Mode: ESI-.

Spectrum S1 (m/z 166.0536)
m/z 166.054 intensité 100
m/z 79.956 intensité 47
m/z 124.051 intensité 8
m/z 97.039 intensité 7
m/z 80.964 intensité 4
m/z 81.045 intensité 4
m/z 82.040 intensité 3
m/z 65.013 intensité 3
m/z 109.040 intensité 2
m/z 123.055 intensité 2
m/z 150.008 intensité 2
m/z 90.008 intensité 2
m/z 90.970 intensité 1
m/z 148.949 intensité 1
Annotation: Formula: undetermined. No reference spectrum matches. Eluted at 1114 s. CE 35.

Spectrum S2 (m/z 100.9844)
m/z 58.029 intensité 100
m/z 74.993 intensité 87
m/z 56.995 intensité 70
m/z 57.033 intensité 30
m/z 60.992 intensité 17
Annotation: Precursor loses CO2 to 56.995. Formula: undetermined. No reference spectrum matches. Eluted at 1115 s. CE 35.

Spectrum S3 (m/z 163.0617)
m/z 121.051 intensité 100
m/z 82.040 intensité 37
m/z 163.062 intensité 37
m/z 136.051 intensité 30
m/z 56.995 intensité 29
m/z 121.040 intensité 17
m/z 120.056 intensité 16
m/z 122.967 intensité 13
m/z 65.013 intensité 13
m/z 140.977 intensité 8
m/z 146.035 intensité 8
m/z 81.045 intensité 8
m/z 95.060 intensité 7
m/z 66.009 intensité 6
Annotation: Tentative composition C7H7N4O-. The call may need more than this one scan. Estimated probability 0.62. Eluted at 1120 s. CE 35.
Fragment ions: m/z 163.062 C7H7N4O- (precursor) | m/z 146.035 C7H4N3O- (NH3 lost) | m/z 136.051 C6H6N3O- (HCN lost) | m/z 121.051 C5H5N4- (C2H2O lost) | m/z 121.040 C6H5N2O- (CH2N2 lost) | m/z 120.056 C6H6N3- (HNCO lost) | m/z 95.060 C5H7N2- (C2N2O lost) | m/z 82.040 C3H4N3- (C4H3NO lost) | m/z 81.045 C4H5N2- (C3H2N2O lost) | m/z 65.013 C3HN2- (C4H6N2O lost)

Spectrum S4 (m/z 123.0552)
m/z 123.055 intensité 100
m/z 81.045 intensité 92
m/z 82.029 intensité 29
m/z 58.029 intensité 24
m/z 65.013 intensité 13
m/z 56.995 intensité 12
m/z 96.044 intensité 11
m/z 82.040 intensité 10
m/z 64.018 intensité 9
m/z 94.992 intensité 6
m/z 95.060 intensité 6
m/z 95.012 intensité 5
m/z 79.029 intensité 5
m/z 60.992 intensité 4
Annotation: Precursor loses HCN to 96.044, C2H2O to 81.045. Low-mass fragments fit 96.044 C5H6NO-, 95.060 C5H7N2-, 82.040 C3H4N3-, 82.029 C4H4NO-, 81.045 C4H5N2-, 64.018 C4H2N-. Formula: undetermined. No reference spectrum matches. Eluted at 1120 s. CE 35.

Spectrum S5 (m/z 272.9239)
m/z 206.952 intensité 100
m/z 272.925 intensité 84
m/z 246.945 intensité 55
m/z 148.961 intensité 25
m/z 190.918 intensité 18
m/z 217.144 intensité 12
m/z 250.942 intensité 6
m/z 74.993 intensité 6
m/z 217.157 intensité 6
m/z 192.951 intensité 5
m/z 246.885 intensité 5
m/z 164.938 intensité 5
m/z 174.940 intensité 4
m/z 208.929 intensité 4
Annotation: Reads as inorganic or metal-containing ion. Estimated probability 0.80. Eluted at 1121 s. CE 35.

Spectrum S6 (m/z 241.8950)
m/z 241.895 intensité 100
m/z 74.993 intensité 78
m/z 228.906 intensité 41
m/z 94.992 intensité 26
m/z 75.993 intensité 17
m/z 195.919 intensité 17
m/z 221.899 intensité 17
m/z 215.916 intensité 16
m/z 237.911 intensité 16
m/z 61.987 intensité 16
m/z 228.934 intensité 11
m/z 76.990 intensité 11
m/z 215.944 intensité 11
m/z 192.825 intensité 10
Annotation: Reads as inorganic or metal-containing ion. Estimated probability 0.80. Eluted at 1123 s. CE 35.

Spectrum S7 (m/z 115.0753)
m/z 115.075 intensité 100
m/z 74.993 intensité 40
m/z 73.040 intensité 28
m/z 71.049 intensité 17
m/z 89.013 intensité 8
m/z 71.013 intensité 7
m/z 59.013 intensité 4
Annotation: Precursor loses C4H8 to 59.013. Low-mass fragments fit 73.040 C2H5N2O-, 71.013 C3H3O2-. Formula: undetermined. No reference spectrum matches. Eluted at 1124 s. CE 35.

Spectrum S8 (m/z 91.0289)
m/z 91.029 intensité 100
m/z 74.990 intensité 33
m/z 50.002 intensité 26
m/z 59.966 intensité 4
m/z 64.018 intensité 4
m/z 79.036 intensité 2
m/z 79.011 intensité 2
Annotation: Low-mass fragments fit 64.018 C4H2N-. Formula: undetermined. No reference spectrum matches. The spectrum may be mixed. Eluted at 1126 s. CE 35.

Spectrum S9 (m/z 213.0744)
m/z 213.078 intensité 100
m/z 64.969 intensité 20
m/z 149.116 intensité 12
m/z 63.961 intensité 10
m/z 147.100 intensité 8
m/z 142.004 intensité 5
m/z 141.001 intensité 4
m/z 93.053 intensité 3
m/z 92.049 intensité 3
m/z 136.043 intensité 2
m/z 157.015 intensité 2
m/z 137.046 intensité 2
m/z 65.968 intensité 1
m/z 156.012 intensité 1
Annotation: Low-mass fragments fit 92.049 C6H6N-. Formula: undetermined. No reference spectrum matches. The spectrum may be mixed. Eluted at 1127 s. CE 35.

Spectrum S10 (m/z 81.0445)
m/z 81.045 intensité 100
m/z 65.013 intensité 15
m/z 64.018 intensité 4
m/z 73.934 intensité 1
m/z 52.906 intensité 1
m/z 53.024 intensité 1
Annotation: Precursor loses NH3 to 64.018. Low-mass fragments fit 64.018 C4H2N-. Formula: undetermined. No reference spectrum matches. Eluted at 1127 s. CE 35.

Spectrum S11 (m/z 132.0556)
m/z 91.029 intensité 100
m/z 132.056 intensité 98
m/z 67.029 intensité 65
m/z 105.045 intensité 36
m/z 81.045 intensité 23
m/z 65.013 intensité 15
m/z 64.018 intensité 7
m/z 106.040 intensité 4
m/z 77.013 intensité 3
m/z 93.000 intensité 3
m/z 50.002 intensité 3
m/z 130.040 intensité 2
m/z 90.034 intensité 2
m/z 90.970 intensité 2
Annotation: Precursor loses HCN to 105.045. Low-mass fragments fit 105.045 C6H5N2-, 91.029 C5H3N2-, 64.018 C4H2N-. Formula: undetermined. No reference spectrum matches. Eluted at 1127 s. CE 35.

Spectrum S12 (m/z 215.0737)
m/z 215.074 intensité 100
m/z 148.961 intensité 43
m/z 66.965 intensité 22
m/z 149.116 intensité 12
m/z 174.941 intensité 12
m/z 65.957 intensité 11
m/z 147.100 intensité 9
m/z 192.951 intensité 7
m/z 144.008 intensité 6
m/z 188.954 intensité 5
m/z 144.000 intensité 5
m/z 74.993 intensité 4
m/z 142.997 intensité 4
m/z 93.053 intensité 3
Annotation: Formula: undetermined. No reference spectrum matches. The spectrum may be mixed. Eluted at 1129 s. CE 35.

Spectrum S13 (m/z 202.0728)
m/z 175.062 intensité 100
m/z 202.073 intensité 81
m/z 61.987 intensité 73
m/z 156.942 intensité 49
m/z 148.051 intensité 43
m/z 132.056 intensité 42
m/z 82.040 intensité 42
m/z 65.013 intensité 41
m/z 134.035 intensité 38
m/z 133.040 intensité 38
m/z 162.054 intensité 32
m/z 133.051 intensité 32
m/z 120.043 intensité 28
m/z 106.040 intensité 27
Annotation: Tentative composition C9H8N5O-. Estimated probability 0.51. Eluted at 1130 s. CE 35.
Fragment ions: m/z 202.073 C9H8N5O- (precursor) | m/z 148.051 C7H6N3O- (C2H2N2 lost) | m/z 134.035 C6H4N3O- (C3H4N2 lost) | m/z 133.051 C6H5N4- (C3H3NO lost) | m/z 133.040 C7H5N2O- (C2H3N3 lost) | m/z 132.056 C7H6N3- (C2H2N2O lost) | m/z 120.043 C5H4N4-• | m/z 106.040 C5H4N3- (C4H4N2O lost) | m/z 82.040 C3H4N3- | m/z 65.013 C3HN2-

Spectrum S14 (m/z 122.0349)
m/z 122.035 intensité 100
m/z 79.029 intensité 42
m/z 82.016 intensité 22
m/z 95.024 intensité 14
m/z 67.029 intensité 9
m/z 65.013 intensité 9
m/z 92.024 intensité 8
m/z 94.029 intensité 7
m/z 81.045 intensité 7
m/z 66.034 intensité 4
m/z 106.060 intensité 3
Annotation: Precursor loses HCN to 95.024, CH2O to 92.024, HNCO to 79.029. Low-mass fragments fit 95.024 C4H3N2O-, 94.029 C5H4NO-, 92.024 C4H2N3-, 79.029 C4H3N2-, 67.029 C3H3N2-, 66.034 C4H4N-. Formula: undetermined. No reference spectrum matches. Eluted at 1132 s. CE 35.

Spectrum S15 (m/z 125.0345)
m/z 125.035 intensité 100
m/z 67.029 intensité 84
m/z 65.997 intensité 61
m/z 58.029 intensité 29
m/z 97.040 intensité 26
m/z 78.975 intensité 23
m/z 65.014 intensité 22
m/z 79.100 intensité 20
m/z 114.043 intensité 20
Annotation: Precursor loses CO to 97.040, C2H4O2 to 65.014. Low-mass fragments fit 97.040 C4H5N2O-, 67.029 C3H3N2-, 58.029 C2H4NO-. Formula: undetermined. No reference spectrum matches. Eluted at 1132 s. CE 35.

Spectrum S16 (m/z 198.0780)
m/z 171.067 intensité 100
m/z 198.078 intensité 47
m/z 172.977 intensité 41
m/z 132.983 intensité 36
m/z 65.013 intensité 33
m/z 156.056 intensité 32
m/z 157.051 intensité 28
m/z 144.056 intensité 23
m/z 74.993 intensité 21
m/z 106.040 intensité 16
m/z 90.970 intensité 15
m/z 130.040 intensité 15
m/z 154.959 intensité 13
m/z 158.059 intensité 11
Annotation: Low-mass fragments fit 130.040 C7H4N3-, 106.040 C5H4N3-. Formula: undetermined. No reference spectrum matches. Eluted at 1134 s. CE 35.

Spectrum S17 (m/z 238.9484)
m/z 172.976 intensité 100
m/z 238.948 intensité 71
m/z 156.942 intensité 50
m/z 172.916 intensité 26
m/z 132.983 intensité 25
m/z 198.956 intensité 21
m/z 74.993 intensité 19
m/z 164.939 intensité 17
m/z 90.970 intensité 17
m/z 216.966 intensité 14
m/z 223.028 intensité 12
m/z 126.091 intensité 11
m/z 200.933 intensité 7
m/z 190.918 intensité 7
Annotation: Reads as inorganic or metal-containing ion. Estimated probability 0.80. Eluted at 1134 s. CE 35.

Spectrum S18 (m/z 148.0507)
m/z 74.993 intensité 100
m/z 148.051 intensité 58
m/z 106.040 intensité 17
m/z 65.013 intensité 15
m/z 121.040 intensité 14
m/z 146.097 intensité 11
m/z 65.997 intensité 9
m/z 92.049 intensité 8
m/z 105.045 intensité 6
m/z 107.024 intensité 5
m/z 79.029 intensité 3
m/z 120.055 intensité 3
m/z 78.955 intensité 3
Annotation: Precursor loses C2H2O to 106.040. Low-mass fragments fit 106.040 C5H4N3-, 105.045 C6H5N2-, 92.049 C6H6N-. Formula: undetermined. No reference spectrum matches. Eluted at 1135 s. CE 35.

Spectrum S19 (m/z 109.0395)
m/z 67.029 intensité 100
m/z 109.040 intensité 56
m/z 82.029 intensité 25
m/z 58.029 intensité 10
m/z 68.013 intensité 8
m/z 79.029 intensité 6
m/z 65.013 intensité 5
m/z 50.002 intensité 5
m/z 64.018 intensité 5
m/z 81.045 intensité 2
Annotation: Precursor loses HCN to 82.029, C2H2O to 67.029. Low-mass fragments fit 82.029 C4H4NO-, 79.029 C4H3N2-, 68.013 C3H2NO-, 67.029 C3H3N2-. Formula: undetermined. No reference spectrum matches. Eluted at 1136 s. CE 35.

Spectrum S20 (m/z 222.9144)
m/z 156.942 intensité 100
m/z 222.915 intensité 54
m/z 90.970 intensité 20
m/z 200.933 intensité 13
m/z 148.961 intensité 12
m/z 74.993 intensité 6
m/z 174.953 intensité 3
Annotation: Reads as inorganic or metal-containing ion. Estimated probability 0.80. Eluted at 1140 s. CE 35.

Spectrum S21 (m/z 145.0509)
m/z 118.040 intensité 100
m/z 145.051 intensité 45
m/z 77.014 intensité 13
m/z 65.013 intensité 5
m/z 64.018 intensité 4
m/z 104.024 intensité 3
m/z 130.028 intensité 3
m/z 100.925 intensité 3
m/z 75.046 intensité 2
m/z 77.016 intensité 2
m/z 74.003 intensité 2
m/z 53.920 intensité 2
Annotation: Tentative composition C7H5N4-. Estimated probability 0.81. Eluted at 1140 s. CE 35.
Fragment ions: m/z 145.051 C7H5N4- (precursor) | m/z 118.040 C6H4N3- (HCN lost) | m/z 77.014 C4HN2- (C3H4N2 lost) | m/z 65.013 C3HN2- (C4H4N2 lost)

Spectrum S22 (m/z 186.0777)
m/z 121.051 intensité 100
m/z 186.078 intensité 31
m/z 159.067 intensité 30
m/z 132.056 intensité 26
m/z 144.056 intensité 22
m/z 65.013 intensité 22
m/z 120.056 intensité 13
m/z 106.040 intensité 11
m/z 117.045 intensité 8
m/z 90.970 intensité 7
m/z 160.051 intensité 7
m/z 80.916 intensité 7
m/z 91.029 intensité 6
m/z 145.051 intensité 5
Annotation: C9H8N5-; most likely C9H9N5 as [M-H]-. No structure assigned. A better scan would help confirm this. Estimated probability 0.86. Eluted at 1141 s. CE 35.
Fragment ions: m/z 186.078 C9H8N5- (precursor) | m/z 159.067 C8H7N4- (HCN lost) | m/z 145.051 C7H5N4- (C2H3N lost) | m/z 144.056 C8H6N3- (CH2N2 lost) | m/z 132.056 C7H6N3- (C2H2N2 lost) | m/z 121.051 C5H5N4- (C4H3N lost) | m/z 120.056 C6H6N3- (C3H2N2 lost) | m/z 117.045 C7H5N2- (C2H3N3 lost) | m/z 106.040 C5H4N3- (C4H4N2 lost) | m/z 91.029 C5H3N2- (C4H5N3 lost) | m/z 65.013 C3HN2-

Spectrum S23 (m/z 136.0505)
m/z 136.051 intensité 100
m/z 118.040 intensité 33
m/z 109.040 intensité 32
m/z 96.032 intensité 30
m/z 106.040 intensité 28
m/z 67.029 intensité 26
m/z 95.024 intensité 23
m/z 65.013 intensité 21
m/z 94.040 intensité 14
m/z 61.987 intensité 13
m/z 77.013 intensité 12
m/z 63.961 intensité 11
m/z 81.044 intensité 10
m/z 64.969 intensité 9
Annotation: Precursor loses H2O to 118.040, HCN to 109.040, CH2O to 106.040, C2H2O to 94.040. Low-mass fragments fit 118.040 C6H4N3-, 109.040 C5H5N2O-, 106.040 C5H4N3-, 95.024 C4H3N2O-, 94.040 C4H4N3-, 81.044 C4H5N2-, 67.029 C3H3N2-. Formula: undetermined. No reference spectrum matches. Eluted at 1142 s. CE 35.

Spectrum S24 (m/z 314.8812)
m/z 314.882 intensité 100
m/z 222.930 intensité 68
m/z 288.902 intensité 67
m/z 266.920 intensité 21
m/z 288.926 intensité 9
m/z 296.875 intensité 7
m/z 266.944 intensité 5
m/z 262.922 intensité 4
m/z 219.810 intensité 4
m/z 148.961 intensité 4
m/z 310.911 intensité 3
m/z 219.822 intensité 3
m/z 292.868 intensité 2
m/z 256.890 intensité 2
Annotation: Reads as inorganic or metal-containing ion. A better scan would help confirm this. Estimated probability 0.78. Eluted at 1143 s. CE 35.

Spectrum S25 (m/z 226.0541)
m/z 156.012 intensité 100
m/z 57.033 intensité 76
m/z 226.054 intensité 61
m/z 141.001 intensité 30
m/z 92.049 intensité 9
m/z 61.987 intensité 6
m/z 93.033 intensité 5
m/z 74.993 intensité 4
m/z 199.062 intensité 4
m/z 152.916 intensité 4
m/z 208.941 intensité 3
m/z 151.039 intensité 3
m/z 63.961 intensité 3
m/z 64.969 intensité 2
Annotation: Low-mass fragments fit 92.049 C6H6N-, 57.033 C3H5O-. Formula: undetermined. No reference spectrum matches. Eluted at 1145 s. CE 35.

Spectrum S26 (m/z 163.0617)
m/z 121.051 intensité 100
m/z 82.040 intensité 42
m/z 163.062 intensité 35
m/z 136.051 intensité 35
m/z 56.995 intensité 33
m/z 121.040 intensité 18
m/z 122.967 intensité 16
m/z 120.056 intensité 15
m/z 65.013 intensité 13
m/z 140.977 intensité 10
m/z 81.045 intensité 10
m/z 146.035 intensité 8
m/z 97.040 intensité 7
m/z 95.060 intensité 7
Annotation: Tentative composition C7H7N4O-. The call may need more than this one scan. Estimated probability 0.62. Eluted at 1146 s. CE 35.
Fragment ions: m/z 163.062 C7H7N4O- (precursor) | m/z 146.035 C7H4N3O- (NH3 lost) | m/z 136.051 C6H6N3O- (HCN lost) | m/z 121.051 C5H5N4- (C2H2O lost) | m/z 121.040 C6H5N2O- (CH2N2 lost) | m/z 120.056 C6H6N3- (HNCO lost) | m/z 97.040 C4H5N2O- (C3H2N2 lost) | m/z 95.060 C5H7N2- (C2N2O lost) | m/z 82.040 C3H4N3- (C4H3NO lost) | m/z 81.045 C4H5N2- (C3H2N2O lost) | m/z 65.013 C3HN2- (C4H6N2O lost)

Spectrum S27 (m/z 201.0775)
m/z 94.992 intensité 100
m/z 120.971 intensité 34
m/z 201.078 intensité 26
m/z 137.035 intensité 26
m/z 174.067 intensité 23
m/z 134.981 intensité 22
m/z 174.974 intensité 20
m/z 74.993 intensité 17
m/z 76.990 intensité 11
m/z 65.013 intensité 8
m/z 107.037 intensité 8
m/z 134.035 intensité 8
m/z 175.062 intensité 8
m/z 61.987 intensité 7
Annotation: Formula: undetermined. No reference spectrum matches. Eluted at 1149 s. CE 35.

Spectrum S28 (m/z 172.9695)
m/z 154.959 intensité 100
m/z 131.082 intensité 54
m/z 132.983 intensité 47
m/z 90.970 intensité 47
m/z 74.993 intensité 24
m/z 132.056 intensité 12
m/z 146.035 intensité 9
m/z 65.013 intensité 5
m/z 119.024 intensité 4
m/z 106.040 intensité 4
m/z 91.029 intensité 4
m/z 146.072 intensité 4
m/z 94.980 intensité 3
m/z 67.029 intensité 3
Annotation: Formula: undetermined. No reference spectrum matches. The spectrum may be mixed. Eluted at 1152 s. CE 35.

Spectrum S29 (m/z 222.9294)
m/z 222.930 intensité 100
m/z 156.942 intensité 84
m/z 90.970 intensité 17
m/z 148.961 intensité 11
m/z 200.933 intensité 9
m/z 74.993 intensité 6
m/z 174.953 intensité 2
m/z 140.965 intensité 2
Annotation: Reads as inorganic or metal-containing ion. Estimated probability 0.80. Eluted at 1152 s. CE 35.

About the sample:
Acquired on: Q Exactive
Run details: treatment: 13C7,15N-labelled homarine; dose: 90 nM; setting: Puget Sound seawater, 8 m depth, summer; latitude and longitude as deposited: 48.15 N, 123.01 W; material: marine particulate matter on filter; time: 6 hours; method: HILIC negative mode DDA
Title: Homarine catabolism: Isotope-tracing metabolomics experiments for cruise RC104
